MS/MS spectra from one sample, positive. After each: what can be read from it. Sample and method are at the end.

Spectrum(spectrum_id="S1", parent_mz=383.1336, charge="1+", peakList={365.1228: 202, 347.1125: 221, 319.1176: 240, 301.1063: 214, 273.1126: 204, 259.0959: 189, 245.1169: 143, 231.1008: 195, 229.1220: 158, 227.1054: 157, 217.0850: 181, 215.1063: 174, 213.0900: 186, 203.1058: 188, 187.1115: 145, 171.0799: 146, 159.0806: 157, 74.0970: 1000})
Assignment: Ion formula C18H23O9+; adduct and structure open. This scan alone may not settle the call. Retention 3.4 min.

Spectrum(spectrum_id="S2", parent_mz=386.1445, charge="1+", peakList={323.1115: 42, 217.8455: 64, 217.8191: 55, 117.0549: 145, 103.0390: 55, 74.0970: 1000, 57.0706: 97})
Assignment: Tentative composition C17H24NO9+. This scan alone may not settle the call. Retention 3.4 min.
Annotated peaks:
- 57.0706 C4H9+
- 103.0390 C4H7O3+
- 117.0549 C5H9O3+

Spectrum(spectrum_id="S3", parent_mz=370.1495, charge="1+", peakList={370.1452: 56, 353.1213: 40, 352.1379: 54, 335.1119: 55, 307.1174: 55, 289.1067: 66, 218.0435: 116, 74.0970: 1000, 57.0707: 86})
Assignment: Tentative composition C17H24NO8+. Retention 3.4 min.
Annotated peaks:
- 57.0707 C4H9+
- 74.0970 C4H12N+
- 218.0435 C8H10O7+•

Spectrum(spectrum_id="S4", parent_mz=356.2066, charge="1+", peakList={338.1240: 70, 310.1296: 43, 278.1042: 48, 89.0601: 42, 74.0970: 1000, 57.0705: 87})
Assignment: Tentative composition C18H30NO6+. Retention 3.5 min.
Annotated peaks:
- 57.0705 C4H9+
- 74.0970 C4H12N+
- 89.0601 C4H9O2+

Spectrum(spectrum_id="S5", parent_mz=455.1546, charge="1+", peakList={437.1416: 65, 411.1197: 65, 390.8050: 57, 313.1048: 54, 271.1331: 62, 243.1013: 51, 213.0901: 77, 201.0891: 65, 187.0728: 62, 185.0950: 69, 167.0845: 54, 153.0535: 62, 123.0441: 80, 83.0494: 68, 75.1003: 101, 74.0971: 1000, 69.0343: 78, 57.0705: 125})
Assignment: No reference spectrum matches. No formula scored well. Fragments with one fitting formula: 123.0441 C7H7O2+, 83.0494 C5H7O+, 74.0971 C4H12N+, 57.0705 C4H9+. Retention 3.5 min.

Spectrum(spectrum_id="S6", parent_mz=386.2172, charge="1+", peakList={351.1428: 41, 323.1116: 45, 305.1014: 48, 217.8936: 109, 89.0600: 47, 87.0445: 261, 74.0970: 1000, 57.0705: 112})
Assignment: Tentative composition C19H32NO7+. This scan alone may not settle the call. Retention 3.5 min.
Annotated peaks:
- 57.0705 C4H9+
- 87.0445 C4H7O2+
- 89.0600 C4H9O2+

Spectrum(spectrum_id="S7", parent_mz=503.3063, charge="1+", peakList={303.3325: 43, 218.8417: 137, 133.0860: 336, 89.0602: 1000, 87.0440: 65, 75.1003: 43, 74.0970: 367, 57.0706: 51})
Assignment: Tentatively undecaethylene glycol, OCCOCCOCCOCCOCCOCCOCCOCCOCCOCCOCCO (C22H46O12, [M+H]+). This ion alone may not settle the call. Retention 3.5 min.
Annotated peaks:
- 57.0706 C4H9+
- 87.0440 C4H7O2+
- 89.0602 C4H9O2+
- 133.0860 C6H13O3+

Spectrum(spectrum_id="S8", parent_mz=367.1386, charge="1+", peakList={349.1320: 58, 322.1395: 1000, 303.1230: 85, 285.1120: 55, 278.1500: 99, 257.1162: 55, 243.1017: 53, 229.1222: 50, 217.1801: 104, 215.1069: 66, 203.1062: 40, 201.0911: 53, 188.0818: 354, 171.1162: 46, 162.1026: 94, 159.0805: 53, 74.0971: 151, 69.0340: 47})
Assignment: Ion formula C18H23O8+; adduct and structure open. This scan alone may not settle the call. Retention 3.6 min.

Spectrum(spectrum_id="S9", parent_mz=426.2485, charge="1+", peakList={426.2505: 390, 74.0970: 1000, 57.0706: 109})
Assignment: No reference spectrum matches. Candidate ion formulas, none certain: C22H36NO7+ 0.85. Assuming C22H36NO7+: peaks explained: 74.0970 C4H12N+, 57.0706 C4H9+. Retention 3.6 min.

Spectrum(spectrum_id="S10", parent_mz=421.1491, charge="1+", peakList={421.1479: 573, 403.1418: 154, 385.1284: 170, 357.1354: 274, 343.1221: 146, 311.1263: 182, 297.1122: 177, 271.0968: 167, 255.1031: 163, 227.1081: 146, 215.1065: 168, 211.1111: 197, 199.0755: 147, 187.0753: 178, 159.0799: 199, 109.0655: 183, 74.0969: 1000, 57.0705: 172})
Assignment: Tentative composition C21H25O9+. Retention 3.6 min.
Annotated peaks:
- 57.0705 C4H9+
- 109.0655 C7H9O+
- 187.0753 C12H11O2+
- 199.0755 C13H11O2+
- 215.1065 C14H15O2+
- 227.1081 C15H15O2+
- 255.1031 C16H15O3+
- 271.0968 C16H15O4+
- 297.1122 C18H17O4+
- 357.1354 C20H21O6+ (CH2O2 + H2O lost)
- 385.1284 C21H21O7+ (2 H2O lost)
- 421.1479 precursor

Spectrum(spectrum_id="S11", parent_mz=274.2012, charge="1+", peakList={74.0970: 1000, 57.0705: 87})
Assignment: Ion formula C14H28NO4+; adduct and structure open. This scan alone may not settle the call. Retention 3.6 min.
Annotated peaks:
- 57.0705 C4H9+
- 74.0970 C4H12N+

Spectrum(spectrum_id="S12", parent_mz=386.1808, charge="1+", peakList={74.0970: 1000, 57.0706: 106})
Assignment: Tentative composition C18H28NO8+. Retention 3.6 min.
Annotated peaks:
- 57.0706 C4H9+
- 74.0970 C4H12N+

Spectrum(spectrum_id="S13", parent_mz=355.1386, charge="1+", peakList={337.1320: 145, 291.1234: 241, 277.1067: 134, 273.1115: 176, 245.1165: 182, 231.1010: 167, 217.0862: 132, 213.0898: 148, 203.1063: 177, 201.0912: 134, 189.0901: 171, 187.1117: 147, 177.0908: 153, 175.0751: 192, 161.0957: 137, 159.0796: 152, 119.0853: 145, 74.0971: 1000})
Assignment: Ion C17H23O8+, likely [M+H]+ of C17H22O8; structure open. Retention 3.6 min.
Annotated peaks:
- 119.0853 C9H11+
- 161.0957 C11H13O+
- 175.0751 C11H11O2+
- 177.0908 C11H13O2+
- 187.1117 C13H15O+
- 201.0912 C13H13O2+
- 203.1063 C13H15O2+
- 217.0862 C13H13O3+
- 291.1234 C16H19O5+ (CH2O2 + H2O lost)

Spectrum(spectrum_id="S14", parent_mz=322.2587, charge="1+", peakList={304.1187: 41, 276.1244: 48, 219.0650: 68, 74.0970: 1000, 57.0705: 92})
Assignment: Tentative composition C16H36NO5+. Retention 3.6 min.
Annotated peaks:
- 57.0705 C4H9+

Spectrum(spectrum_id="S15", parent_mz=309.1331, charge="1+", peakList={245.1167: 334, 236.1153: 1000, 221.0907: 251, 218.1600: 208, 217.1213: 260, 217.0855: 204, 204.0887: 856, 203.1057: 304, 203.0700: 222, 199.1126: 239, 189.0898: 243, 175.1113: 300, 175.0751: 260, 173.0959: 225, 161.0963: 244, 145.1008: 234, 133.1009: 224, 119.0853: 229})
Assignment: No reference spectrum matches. No formula scored well. Losses from the precursor: CH2O2 + H2O to 245.1167, C6H8O6 to 133.1009. Retention 3.7 min.

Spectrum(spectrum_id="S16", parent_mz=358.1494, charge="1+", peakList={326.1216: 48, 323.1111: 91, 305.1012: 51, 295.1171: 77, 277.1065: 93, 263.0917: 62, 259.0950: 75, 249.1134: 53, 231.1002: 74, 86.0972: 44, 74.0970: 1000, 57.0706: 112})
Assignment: Tentative composition C16H24NO8+. Retention 3.7 min.
Annotated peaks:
- 57.0706 C4H9+
- 249.1134 C14H17O4+
- 263.0917 C14H15O5+ (C2H9NO3 lost)

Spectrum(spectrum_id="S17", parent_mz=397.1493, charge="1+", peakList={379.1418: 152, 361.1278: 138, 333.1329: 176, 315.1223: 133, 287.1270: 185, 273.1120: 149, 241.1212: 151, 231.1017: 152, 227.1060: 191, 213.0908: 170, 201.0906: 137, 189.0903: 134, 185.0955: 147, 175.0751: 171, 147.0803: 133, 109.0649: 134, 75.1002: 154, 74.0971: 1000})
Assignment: Ion C19H25O9+, likely [M+H]+ of C19H24O9; structure open. Retention 3.7 min.

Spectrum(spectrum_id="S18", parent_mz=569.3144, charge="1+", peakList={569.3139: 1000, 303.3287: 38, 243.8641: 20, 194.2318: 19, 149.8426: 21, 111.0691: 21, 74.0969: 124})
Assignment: Ion formula C24H50NaO13+; adduct and structure open. This ion alone may not settle the call. Retention 3.7 min.

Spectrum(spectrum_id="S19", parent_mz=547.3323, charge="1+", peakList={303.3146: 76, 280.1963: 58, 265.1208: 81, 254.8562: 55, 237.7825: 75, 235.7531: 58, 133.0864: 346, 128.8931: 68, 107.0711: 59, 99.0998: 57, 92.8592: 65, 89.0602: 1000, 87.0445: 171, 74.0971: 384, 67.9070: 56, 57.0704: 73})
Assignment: Tentatively dodecaethylene glycol, OCCOCCOCCOCCOCCOCCOCCOCCOCCOCCOCCOCCO (C24H50O13, [M+H]+). Likely class: Organooxygen compounds. Retention 3.7 min.
Annotated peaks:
- 57.0704 C4H9+
- 87.0445 C4H7O2+
- 89.0602 C4H9O2+
- 107.0711 C4H11O3+
- 133.0864 C6H13O3+
Candidates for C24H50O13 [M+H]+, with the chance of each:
- dodecaethylene glycol, OCCOCCOCCOCCOCCOCCOCCOCCOCCOCCOCCOCCO 0.61
- not listed 0.39

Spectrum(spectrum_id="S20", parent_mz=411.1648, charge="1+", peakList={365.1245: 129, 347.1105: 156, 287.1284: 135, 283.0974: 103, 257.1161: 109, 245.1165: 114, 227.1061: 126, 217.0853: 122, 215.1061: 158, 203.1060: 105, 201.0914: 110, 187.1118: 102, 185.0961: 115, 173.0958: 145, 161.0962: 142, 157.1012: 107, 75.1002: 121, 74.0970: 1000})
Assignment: Ion C20H27O9+, likely [M+H]+ of C20H26O9; structure open. Retention 3.8 min.

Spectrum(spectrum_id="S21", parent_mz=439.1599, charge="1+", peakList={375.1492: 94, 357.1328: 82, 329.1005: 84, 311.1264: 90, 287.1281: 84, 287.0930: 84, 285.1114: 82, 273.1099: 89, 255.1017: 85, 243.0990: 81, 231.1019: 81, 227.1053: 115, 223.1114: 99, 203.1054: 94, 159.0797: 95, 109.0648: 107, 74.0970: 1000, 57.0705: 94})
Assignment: Tentative composition C21H27O10+. This scan alone may not settle the call. Some main peaks are unassigned, so the spectrum may be mixed. Retention 3.8 min.

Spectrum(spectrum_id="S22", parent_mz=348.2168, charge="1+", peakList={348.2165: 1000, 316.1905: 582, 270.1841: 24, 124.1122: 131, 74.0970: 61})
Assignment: Ion C20H30NO4+, likely [M+H]+ of C20H29NO4; structure open. Retention 3.8 min.

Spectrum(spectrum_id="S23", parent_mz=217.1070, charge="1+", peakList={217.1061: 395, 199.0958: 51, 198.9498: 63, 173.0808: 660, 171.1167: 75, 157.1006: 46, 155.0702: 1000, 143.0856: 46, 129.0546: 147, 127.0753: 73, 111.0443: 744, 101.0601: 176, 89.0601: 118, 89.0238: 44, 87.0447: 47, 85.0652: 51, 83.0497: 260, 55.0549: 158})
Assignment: Tentatively Lactone G (AA-DEG), O=C1CCCCC(=O)OCCOCCO1 (C10H16O5, [M+H]+). Retention 3.8 min.
Annotated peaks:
- 55.0549 C4H7+
- 83.0497 C5H7O+
- 85.0652 C5H9O+
- 87.0447 C4H7O2+
- 89.0238 C3H5O3+
- 89.0601 C4H9O2+
- 101.0601 C5H9O2+
- 111.0443 C6H7O2+
- 127.0753 C7H11O2+ (C3H6O3 lost)
- 129.0546 C6H9O3+ (C4H8O2 lost)
- 155.0702 C8H11O3+ (C2H6O2 lost)
- 173.0808 C8H13O4+ (C2H4O lost)
- 217.1061 precursor
Candidates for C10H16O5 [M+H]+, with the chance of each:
- Lactone G (AA-DEG), O=C1CCCCC(=O)OCCOCCO1 0.51
- not listed 0.49

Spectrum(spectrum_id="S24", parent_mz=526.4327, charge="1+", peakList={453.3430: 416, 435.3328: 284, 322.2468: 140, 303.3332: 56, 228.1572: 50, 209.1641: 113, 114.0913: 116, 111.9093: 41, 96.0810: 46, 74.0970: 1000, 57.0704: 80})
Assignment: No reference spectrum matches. No formula scored well. Fragments with one fitting formula: 114.0913 C6H12NO+, 74.0970 C4H12N+, 57.0704 C4H9+. Retention 3.8 min.

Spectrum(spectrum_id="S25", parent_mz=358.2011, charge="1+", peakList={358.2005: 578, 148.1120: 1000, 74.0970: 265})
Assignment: Tentative composition C21H28NO4+. Retention 3.8 min.
Annotated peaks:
- 74.0970 C4H12N+
- 148.1120 C10H14N+
- 358.2005 precursor

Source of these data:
Source given for the study: environmental samples
Instrument: Q Exactive
Material: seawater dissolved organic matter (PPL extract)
Setting: CTD cast seawater
Method: LC-MS/MS positive mode, Q Exactive
Title: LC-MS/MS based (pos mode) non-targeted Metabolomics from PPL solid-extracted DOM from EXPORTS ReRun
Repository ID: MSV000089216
